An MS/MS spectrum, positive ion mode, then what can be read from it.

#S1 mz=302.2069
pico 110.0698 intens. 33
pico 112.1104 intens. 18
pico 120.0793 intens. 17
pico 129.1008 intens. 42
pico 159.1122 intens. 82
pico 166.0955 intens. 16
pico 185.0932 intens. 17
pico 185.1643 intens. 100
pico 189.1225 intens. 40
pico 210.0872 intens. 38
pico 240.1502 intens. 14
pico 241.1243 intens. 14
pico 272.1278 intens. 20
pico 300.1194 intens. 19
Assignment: Best ion formula, uncertain: C14H28N3O4+. RT = 3.1 min

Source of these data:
Mass spectrometer: maXis
Preparation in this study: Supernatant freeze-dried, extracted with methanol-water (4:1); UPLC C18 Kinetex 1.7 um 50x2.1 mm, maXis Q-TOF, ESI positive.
Extract: methanol-water (4:1)
Time: day 9
Run type: medium control
Medium: BHI broth, anaerobic
Study: C.acnes and S.aureus BHI coculture
Tags: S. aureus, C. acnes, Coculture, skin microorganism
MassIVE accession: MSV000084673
